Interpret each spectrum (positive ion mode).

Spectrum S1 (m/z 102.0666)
above 25% of base peak: 61.040. below 25%: 56.050, 60.045 [C2H6NO+ (loss of CH2N2)], 84.045, 85.029, 85.914.
What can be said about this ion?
Best ion formula, uncertain: C3H8N3O+. (p = 0.84). Eluted at 8.8 min.

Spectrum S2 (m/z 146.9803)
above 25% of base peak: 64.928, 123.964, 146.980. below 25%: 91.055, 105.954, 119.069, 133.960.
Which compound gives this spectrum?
Reads as inorganic or metal-containing ion. (p = 0.80). Eluted at 9.0 min.

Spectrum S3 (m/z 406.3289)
above 25% of base peak: 360.323 [C22H43NNaO+ (loss of CH2O2)], 406.329 [precursor]. below 25%: 70.888, 70.892, 162.992, 184.229.
Identity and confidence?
Best ion formula, uncertain: C23H45NNaO3+. (p = 0.71). Eluted at 8.6 min.
Ranked candidates for C23H45NO3 [M+Na]+: 14% 11-(dodecanoylamino)undecanoic acid, CCCCCCCCCCCC(=O)NCCCCCCCCCCC(=O)O; 3% Serinolamide A, CCCCCCCCCCCCCC=CCCC(=O)N(C)C(CO)COC; 83% none of these

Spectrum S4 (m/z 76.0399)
above 25% of base peak: 76.040 [precursor]. below 25%: 56.285, 58.029 [C2H4NO+ (loss of H2O)], 58.066, 58.771, 70.804, 73.414, 74.029.
Which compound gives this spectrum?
C2H6NO2+; most likely C2H5NO2 as [M+H]+. No structure assigned. Likely class: Carboxylic acids and derivatives. (p = 0.99). Eluted at 8.7 min.
Ranked candidates for C2H5NO2 [M+H]+: 23% Glycine, NCC(=O)O; 77% none of these

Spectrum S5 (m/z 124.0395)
above 25% of base peak: 96.045 [C5H6NO+ (loss of CO)], 124.039 [precursor]. below 25%: 78.035 [C5H4N+ (loss of CH2O2)], 80.050 [C5H6N+ (loss of CO2)], 81.053, 83.061, 96.081, 97.041, 97.048, 107.061.
What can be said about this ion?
[M+H]+ of C6H5NO2, probably nicotinic acid, O=C(O)c1cccnc1. Likely class: Pyridines and derivatives. (p = 0.86). Eluted at 8.5 min.
Ranked candidates for C6H5NO2 [M+H]+: 86% nicotinic acid, O=C(O)c1cccnc1; 14% none of these

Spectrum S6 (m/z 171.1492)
above 25% of base peak: 72.045 [C3H6NO+ (loss of C6H13N)], 84.045 [C4H6NO+ (loss of C5H13N)], 89.071 [C3H9N2O+ (loss of C6H10)], 125.071, 126.091 [C7H12NO+ (loss of C2H7N)], 171.149 [precursor]. below 25%: 72.081 [C4H10N+ (loss of C5H9NO)], 83.086 [C6H11+ (loss of C3H8N2O)], 96.068, 130.050.
What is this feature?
C9H19N2O+; most likely C9H18N2O as [M+H]+. No structure assigned. (p = 0.82). Eluted at 9.2 min.

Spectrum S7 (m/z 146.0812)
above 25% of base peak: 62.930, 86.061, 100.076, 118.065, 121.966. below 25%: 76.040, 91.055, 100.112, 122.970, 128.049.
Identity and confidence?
C6H12NO3+; most likely C6H11NO3 as [M+H]+. No structure assigned. Eluted at 9.2 min.

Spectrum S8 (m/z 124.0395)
above 25% of base peak: 96.045 [C5H6NO+ (loss of CO)], 124.039 [precursor]. below 25%: 68.050, 78.034 [C5H4N+ (loss of CH2O2)], 80.050 [C5H6N+ (loss of CO2)], 81.053, 83.061, 96.081, 97.048, 107.061.
What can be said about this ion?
[M+H]+ of C6H5NO2, probably nicotinic acid, O=C(O)c1cccnc1. Likely class: Pyridines and derivatives. (p = 0.86). Eluted at 8.9 min.
Ranked candidates for C6H5NO2 [M+H]+: 86% nicotinic acid, O=C(O)c1cccnc1; 14% none of these

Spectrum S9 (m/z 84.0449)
above 25% of base peak: 84.045 [precursor]. below 25%: 56.050 [C3H6N+ (loss of CO)], 69.058.
Identity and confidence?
C4H6NO+; most likely C4H5NO as [M+H]+. No structure assigned. (p = 0.80). Eluted at 8.8 min.

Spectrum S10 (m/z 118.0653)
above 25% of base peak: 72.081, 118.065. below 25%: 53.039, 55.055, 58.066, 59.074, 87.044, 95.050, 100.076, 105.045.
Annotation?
Best ion formula, uncertain: C8H8N+. Some main peaks are unassigned, so the spectrum may be mixed. Eluted at 8.6 min.

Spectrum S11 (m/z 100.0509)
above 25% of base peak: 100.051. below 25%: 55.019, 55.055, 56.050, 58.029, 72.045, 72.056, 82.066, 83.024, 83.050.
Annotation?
Best ion formula, uncertain: C3H6N3O+. Eluted at 8.6 min.

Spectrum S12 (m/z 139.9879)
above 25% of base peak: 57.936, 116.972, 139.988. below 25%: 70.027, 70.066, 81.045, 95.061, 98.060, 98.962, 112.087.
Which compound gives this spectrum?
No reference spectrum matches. No confident formula. Eluted at 9.3 min.

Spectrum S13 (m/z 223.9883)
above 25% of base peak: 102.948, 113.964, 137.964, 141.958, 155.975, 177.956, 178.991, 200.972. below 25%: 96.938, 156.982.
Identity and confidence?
Reads as inorganic or metal-containing ion. (p = 0.80). Eluted at 8.5 min.

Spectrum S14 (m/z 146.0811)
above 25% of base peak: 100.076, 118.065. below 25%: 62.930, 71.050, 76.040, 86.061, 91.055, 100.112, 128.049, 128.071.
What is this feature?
C6H12NO3+; most likely C6H11NO3 as [M+H]+. No structure assigned. Eluted at 8.6 min.

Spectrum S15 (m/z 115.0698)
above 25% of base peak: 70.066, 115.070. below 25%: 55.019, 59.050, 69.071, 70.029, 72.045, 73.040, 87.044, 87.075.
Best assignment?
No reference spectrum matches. No confident formula. Precursor loses CO to 87.075. Eluted at 8.5 min.

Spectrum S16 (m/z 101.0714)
above 25% of base peak: 59.061 [C2H7N2+ (loss of C2H2O)]. below 25%: 55.055, 60.045 [C2H6NO+ (loss of C2H3N)], 70.885, 70.889, 101.071 [precursor].
Which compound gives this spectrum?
C4H9N2O+; most likely C4H8N2O as [M+H]+. No structure assigned. (p = 0.77). Eluted at 8.8 min.
Ranked candidates for C4H8N2O [M+H]+: 12% N-(1-aminoethenyl)acetamide, C=C(N)NC(C)=O; 7% N-(methyliminomethyl)acetamide, CN=CNC(C)=O; 81% none of these

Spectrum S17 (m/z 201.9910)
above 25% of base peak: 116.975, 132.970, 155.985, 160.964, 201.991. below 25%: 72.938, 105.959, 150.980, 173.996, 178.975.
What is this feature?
Reads as inorganic or metal-containing ion. (p = 0.80). Eluted at 9.0 min.

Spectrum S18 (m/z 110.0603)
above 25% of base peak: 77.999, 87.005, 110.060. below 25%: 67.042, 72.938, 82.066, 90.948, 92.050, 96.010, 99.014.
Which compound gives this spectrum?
Best ion formula, uncertain: C6H8NO+. Eluted at 8.7 min.

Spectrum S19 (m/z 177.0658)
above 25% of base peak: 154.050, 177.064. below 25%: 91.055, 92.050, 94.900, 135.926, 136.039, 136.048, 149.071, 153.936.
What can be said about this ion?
Best ion formula, uncertain: C9H9N2O2+. This spectrum alone may not be enough to confirm it. Some main peaks are unassigned, so the spectrum may be mixed. Eluted at 9.1 min.

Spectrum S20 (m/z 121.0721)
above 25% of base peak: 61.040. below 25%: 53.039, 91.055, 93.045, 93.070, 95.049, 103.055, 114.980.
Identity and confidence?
Best ion formula, uncertain: C2H9N4O2+. (p = 0.64). Eluted at 9.2 min.

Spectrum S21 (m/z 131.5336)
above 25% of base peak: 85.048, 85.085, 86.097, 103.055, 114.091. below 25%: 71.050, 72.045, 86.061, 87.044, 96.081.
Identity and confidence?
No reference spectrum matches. No confident formula. Eluted at 8.8 min.

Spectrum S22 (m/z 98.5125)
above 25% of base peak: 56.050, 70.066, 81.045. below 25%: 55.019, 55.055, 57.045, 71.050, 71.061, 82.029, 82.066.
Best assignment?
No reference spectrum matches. No confident formula. Eluted at 8.8 min.

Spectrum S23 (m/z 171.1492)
above 25% of base peak: 72.045 [C3H6NO+ (loss of C6H13N)], 84.045 [C4H6NO+ (loss of C5H13N)], 89.071 [C3H9N2O+ (loss of C6H10)], 125.071, 126.091 [C7H12NO+ (loss of C2H7N)], 130.050, 171.149 [precursor]. below 25%: 69.999, 83.086 [C6H11+ (loss of C3H8N2O)], 96.068.
Best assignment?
C9H19N2O+; most likely C9H18N2O as [M+H]+. No structure assigned. (p = 0.85). Eluted at 8.7 min.

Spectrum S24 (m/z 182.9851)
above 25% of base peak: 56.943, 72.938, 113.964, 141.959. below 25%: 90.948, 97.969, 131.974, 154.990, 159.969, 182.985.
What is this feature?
Reads as inorganic or metal-containing ion. (p = 0.80). Eluted at 9.1 min.

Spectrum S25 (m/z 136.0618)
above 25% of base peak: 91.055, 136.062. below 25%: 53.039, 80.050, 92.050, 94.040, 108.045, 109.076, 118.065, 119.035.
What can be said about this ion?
The ion is C5H6N5+. Eluted at 8.7 min.

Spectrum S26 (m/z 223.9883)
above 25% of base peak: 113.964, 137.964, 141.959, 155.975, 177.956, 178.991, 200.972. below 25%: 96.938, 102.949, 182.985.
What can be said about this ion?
Reads as inorganic or metal-containing ion. (p = 0.80). Eluted at 9.2 min.

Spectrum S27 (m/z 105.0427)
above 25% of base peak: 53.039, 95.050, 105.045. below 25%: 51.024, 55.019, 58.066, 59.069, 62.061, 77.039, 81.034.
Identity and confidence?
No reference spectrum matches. No confident formula. Low-mass fragments fit 53.039 C4H5+, 51.024 C4H3+. Eluted at 9.2 min.

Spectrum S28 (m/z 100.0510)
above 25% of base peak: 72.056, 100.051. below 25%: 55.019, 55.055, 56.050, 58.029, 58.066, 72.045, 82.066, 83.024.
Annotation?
Best ion formula, uncertain: C3H6N3O+. Eluted at 9.0 min.

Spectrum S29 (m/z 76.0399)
above 25% of base peak: 58.030 [C2H4NO+ (loss of H2O)], 76.040 [precursor]. below 25%: 52.576, 53.959, 54.297, 57.522, 58.066, 70.877.
Best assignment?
Best ion formula, uncertain: C2H6NO2+. (p = 0.73). Eluted at 8.5 min.
Ranked candidates for C2H5NO2 [M+H]+: 14% Glycine, NCC(=O)O; 6% 2-hydroxyacetamide, NC(=O)CO; 4% Acetohydroxamic acid, CC(=O)NO; 76% none of these

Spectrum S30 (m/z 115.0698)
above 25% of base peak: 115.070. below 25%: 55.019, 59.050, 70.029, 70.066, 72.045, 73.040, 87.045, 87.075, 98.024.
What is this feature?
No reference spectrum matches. No confident formula. Precursor loses CO to 87.075. Eluted at 8.9 min.

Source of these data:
MS platform: Q Exactive Plus
Sample metadata: run type: standard; method: positive mode, Q Exactive Plus; material: carnitine standard
Study: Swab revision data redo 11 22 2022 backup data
